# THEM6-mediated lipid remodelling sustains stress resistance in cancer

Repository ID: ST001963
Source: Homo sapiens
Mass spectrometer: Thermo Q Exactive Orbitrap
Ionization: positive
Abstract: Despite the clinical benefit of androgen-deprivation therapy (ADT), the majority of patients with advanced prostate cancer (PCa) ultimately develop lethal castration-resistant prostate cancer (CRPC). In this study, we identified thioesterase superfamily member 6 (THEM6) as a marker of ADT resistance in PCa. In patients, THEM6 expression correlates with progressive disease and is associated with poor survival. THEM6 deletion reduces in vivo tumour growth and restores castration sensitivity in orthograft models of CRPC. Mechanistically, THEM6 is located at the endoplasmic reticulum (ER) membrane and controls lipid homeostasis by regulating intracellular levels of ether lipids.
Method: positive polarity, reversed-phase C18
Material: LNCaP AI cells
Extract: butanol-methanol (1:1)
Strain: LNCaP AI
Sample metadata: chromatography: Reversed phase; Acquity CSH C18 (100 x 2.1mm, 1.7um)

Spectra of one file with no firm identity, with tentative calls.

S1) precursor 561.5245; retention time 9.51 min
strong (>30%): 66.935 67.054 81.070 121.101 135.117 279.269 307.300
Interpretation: Ion formula probably C37H69O3+. A better scan would help confirm this. Confidence 0.69.
Peak assignments: m/z 67.054 C5H7+; m/z 81.070 C6H9+; m/z 121.101 C9H13+; m/z 135.117 C10H15+; m/z 279.269 C19H35O+; m/z 307.300 C21H39O+

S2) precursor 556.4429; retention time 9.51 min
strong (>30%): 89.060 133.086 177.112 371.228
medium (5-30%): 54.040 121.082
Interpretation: Likely Octaethylene glycol monododecyl ether, CCCCCCCCCCCCOCCOCCOCCOCCOCCOCCOCCOCCO or a close isomer (C28H58O9, [M+NH4]+). Class: Organooxygen compounds. Confidence 0.75.
Structure candidates for C28H58O9 [M+NH4]+, most likely first: Octaethylene glycol monododecyl ether, CCCCCCCCCCCCOCCOCCOCCOCCOCCOCCOCCOCCO, p=75%; something else, p=25%
Peak assignments: m/z 89.060 C4H9O2+; m/z 133.086 C6H13O3+; m/z 177.112 C8H17O4+; m/z 371.228 C16H35O9+

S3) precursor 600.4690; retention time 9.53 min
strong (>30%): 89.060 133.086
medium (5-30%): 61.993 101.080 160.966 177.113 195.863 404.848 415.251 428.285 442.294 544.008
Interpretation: Likely Polidocanol, CCCCCCCCCCCCOCCOCCOCCOCCOCCOCCOCCOCCOCCO or a close isomer (C30H62O10, [M+NH4]+). Class: Organooxygen compounds. Confidence 0.83.
Structure candidates for C30H62O10 [M+NH4]+, most likely first: Polidocanol, CCCCCCCCCCCCOCCOCCOCCOCCOCCOCCOCCOCCOCCO, p=83%; something else, p=17%
Peak assignments: m/z 89.060 C4H9O2+; m/z 133.086 C6H13O3+; m/z 177.113 C8H17O4+; m/z 428.285 C19H42NO9+

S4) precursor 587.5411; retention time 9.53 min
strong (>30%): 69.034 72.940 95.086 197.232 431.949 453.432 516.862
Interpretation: Ion formula probably C39H71O3+.

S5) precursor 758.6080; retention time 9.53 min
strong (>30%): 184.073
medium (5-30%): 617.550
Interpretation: Ion C43H85NO7P+, likely [M+H]+ of C43H84NO7P; structure open. Class: Glycerophospholipids. Confidence 0.85.
Peak assignments: m/z 184.073 C5H15NO4P+; m/z 617.550 C40H73O4+

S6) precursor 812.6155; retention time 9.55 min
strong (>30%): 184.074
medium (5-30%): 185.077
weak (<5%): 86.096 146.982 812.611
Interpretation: Ion C46H87NO8P+, likely [M+H]+ of C46H86NO8P; structure open. Class: Glycerophospholipids. Confidence 0.89.
Peak assignments: m/z 184.074 C5H15NO4P+; m/z 812.611 precursor

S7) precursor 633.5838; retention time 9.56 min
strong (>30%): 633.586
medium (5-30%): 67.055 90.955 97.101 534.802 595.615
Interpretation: Ion formula probably C41H77O4+. A better scan would help confirm this.

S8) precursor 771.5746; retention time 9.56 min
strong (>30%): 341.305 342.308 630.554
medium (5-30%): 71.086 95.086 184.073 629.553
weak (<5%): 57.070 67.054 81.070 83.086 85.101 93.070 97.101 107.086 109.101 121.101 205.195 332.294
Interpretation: Composition C43H81NO8P+; not identified further. The selected precursor is its M+1 isotope peak.

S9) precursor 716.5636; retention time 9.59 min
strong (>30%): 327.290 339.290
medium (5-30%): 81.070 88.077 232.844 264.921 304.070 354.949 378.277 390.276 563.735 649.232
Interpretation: Ion formula probably C40H79NO7P+.
Peak assignments: m/z 81.070 C6H9+; m/z 88.077 C4H10NO+; m/z 327.290 C20H39O3+; m/z 339.290 C21H39O3+; m/z 378.277 C19H41NO4P+; m/z 390.276 C20H41NO4P+

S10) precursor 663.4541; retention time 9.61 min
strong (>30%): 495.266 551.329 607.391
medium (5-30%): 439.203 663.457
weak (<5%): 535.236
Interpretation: [M+H]+ of C42H63O4P, probably Tris(2,4-di-tert-butylphenyl)phosphate, CC(C)(C)c1ccc(OP(=O)(Oc2ccc(C(C)(C)C)cc2C(C)(C)C)Oc2ccc(C(C)(C)C)cc2C(C)(C)C)c(C(C)(C)C)c1. Class: Organic phosphoric acids and derivatives. Confidence 0.80.
Structure candidates for C42H63O4P [M+H]+, most likely first: Tris(2,4-di-tert-butylphenyl)phosphate, CC(C)(C)c1ccc(OP(=O)(Oc2ccc(C(C)(C)C)cc2C(C)(C)C)Oc2ccc(C(C)(C)C)cc2C(C)(C)C)c(C(C)(C)C)c1, p=80%; tris(3,5-ditert-butylphenyl) phosphate, CC(C)(C)c1cc(OP(=O)(Oc2cc(C(C)(C)C)cc(C(C)(C)C)c2)Oc2cc(C(C)(C)C)cc(C(C)(C)C)c2)cc(C(C)(C)C)c1, p=4%; something else, p=16%
Peak assignments: m/z 439.203 C26H32O4P+; m/z 495.266 C30H40O4P+; m/z 551.329 C34H48O4P+; m/z 607.391 C38H56O4P+ (loss of C4H8); m/z 663.457 precursor

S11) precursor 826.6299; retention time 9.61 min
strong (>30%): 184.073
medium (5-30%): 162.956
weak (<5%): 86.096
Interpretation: Ion formula probably C47H89NO8P+. Class: Glycerophospholipids. Confidence 0.87.
Peak assignments: m/z 86.096 C5H12N+; m/z 184.073 C5H15NO4P+

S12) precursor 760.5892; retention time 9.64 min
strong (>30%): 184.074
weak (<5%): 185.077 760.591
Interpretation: Likely the lipid PC 34:1 (C42H82NO8P, [M+H]+). Confidence 0.89.
Peak assignments: m/z 184.074 C5H15NO4P+; m/z 760.591 precursor

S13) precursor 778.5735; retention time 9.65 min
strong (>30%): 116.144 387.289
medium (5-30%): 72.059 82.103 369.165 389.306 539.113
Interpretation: Ion formula probably C45H81NO7P+. Confidence 0.81.
Peak assignments: m/z 116.144 C7H18N+; m/z 387.289 C25H39O3+; m/z 389.306 C25H41O3+

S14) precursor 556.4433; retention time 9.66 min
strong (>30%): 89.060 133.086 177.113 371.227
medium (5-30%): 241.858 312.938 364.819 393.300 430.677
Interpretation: Likely Octaethylene glycol monododecyl ether, CCCCCCCCCCCCOCCOCCOCCOCCOCCOCCOCCOCCO or a close isomer (C28H58O9, [M+NH4]+). Class: Organooxygen compounds. Confidence 0.74.
Structure candidates for C28H58O9 [M+NH4]+, most likely first: Octaethylene glycol monododecyl ether, CCCCCCCCCCCCOCCOCCOCCOCCOCCOCCOCCOCCO, p=74%; something else, p=26%
Peak assignments: m/z 89.060 C4H9O2+; m/z 133.086 C6H13O3+; m/z 177.113 C8H17O4+; m/z 371.227 C16H35O9+

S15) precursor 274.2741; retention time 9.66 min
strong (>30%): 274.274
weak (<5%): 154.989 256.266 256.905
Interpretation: Ion formula probably C16H36NO2+.

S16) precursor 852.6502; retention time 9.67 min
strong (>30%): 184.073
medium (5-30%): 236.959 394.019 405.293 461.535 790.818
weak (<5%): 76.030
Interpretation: Ion formula probably C49H91NO8P+. Class: Glycerophospholipids. Confidence 0.83.
Peak assignments: m/z 184.073 C5H15NO4P+

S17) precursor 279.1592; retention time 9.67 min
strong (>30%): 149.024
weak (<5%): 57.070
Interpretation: [M+H]+ of C16H22O4; best candidate, uncertain: MEHP, CCCCC(CC)COC(=O)c1ccccc1C(=O)O. Class: Benzene and substituted derivatives. Confidence 0.66.
Structure candidates for C16H22O4 [M+H]+, most likely first: MEHP, CCCCC(CC)COC(=O)c1ccccc1C(=O)O, p=66%; Octyl hydrogen phthalate, CCCCCCCCOC(=O)c1ccccc1C(=O)O, p=4%; something else, p=30%
Peak assignments: m/z 57.070 C4H9+; m/z 149.024 C8H5O3+

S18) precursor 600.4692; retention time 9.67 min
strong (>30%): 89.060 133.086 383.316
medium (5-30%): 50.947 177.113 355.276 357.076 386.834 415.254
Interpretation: Likely Polidocanol, CCCCCCCCCCCCOCCOCCOCCOCCOCCOCCOCCOCCOCCO or a close isomer (C30H62O10, [M+NH4]+). Class: Organooxygen compounds. Confidence 0.81.
Structure candidates for C30H62O10 [M+NH4]+, most likely first: Polidocanol, CCCCCCCCCCCCOCCOCCOCCOCCOCCOCCOCCOCCOCCO, p=81%; something else, p=19%
Peak assignments: m/z 89.060 C4H9O2+; m/z 133.086 C6H13O3+; m/z 177.113 C8H17O4+; m/z 415.254 C18H39O10+

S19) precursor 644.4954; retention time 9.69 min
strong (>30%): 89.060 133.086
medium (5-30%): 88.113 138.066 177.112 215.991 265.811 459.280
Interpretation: Ion C32H70NO11+, likely [M+NH4]+ of C32H66O11; structure open. Class: Organooxygen compounds. Confidence 0.87.
Structure candidates for C32H66O11 [M+NH4]+, most likely first: CCCCCCCCCCCCOCCOCCOCCOCCOCCOCCOCCOCCOCCOCCO, p=37%; CC(C)CC(C)CC(CC(C)C)OCCOCCOCCOCCOCCOCCOCCOCCOCCOCCO, p=6%; CCCCCCCCCCC(C)OCCOCCOCCOCCOCCOCCOCCOCCOCCOCCO (in silico), p=4%; something else, p=53%
Peak assignments: m/z 89.060 C4H9O2+; m/z 133.086 C6H13O3+; m/z 177.112 C8H17O4+; m/z 459.280 C20H43O11+

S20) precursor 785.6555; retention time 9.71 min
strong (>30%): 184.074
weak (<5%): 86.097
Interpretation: Likely the lipid SM 40:2;O2 (C45H89N2O6P, [M+H]+). Confidence 0.89.
Peak assignments: m/z 184.074 C5H15NO4P+

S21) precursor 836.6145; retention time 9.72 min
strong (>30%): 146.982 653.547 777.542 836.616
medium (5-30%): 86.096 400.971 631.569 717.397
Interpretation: Likely the lipid PC 38:2 (C46H88NO8P, [M+Na]+). Another ion of the same compound would help confirm this. Confidence 0.87.
Peak assignments: m/z 86.096 C5H12N+; m/z 146.982 C2H5NaO4P+; m/z 777.542 C43H79NaO8P+ (loss of C3H9N); m/z 836.616 precursor

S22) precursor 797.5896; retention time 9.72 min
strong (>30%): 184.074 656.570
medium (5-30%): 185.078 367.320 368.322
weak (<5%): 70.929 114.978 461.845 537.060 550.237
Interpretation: Composition C45H83NO8P+; not identified further. Class: Glycerophospholipids. The selected precursor is its M+1 isotope peak. Confidence 0.97.
